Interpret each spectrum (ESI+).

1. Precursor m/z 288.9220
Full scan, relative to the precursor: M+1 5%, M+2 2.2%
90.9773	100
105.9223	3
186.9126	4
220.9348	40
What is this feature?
Reads as inorganic or metal-containing ion. Retention 23.1 min. CE 25.

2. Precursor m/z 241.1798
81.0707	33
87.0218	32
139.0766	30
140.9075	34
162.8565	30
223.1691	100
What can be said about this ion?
Losses from the precursor: H2O to 223.1691. The ion is C14H25O3+. A better scan would help confirm this. The spectrum may be mixed. Retention 23.1 min. CE 25.

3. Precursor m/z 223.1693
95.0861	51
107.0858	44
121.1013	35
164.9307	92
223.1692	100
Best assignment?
Best ion formula, uncertain: C14H23O2+. The spectrum may be mixed. Retention 23.1 min. CE 25.
Chance of each structure for C14H22O2 [M+H]+: 5,5,8-trimethyl-10-oxatricyclo[6.2.2.01,6]dodecan-9-one, CC12CCC3(CCCC(C)(C)C3C1)OC2=O: 13% | COC(=O)C1CCC2(C1)C(C)=CCCC2C: 8% | COC(=O)C1CC2CCC1C2=CCC(C)C: 6% | C=C(C(=O)OC)C1CC2CCC1(C)C2(C)C: 6% | COC(=O)C1CCC2(C)CCC=C(C)C2C1: 3% | not listed: 64%

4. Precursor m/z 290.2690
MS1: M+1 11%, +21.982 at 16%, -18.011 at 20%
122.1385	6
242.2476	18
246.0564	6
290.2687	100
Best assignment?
Best ion formula, uncertain: C16H36NO3+. Retention 23.1 min. CE 25.

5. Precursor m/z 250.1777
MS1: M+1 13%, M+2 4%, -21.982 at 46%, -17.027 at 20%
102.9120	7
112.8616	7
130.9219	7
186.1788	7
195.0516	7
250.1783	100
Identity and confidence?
The ion is C13H25NNaO2+. Another ion of the same compound would help confirm this. Retention 23.1 min. CE 25.

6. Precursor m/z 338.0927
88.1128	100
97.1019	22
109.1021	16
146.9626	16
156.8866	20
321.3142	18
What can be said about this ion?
By mass alone: 109.1021 C8H13+, 97.1019 C7H13+, 88.1128 C5H14N+. The spectrum may be mixed. Retention 23.1 min. CE 25.

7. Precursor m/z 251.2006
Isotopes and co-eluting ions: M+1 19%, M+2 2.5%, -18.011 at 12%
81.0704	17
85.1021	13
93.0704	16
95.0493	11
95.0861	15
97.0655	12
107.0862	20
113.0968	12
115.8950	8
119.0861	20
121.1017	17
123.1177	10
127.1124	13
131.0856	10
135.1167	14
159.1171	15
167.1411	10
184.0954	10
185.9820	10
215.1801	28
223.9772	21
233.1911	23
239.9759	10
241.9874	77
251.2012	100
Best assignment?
Losses from the precursor: H2O to 233.1911, 2 H2O to 215.1801. The ion is C16H27O2+. Retention 23.1 min. CE 25.

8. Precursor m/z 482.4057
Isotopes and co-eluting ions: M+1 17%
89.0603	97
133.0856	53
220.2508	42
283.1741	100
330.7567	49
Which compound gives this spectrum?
The ion is C25H56NO7+. A better scan would help confirm this. Retention 23.1 min. CE 25.

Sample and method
Organism: Homo sapiens
MS platform: Thermo Q Exactive Orbitrap
Run details: blank or medium control
Run details: medium: DMEM with 10% fetal bovine serum; genotype: control shRNA (shNC); extract: methanol-chloroform lipid extraction; strain: RCC4; method: positive ion mode; material: renal cancer cells
Title: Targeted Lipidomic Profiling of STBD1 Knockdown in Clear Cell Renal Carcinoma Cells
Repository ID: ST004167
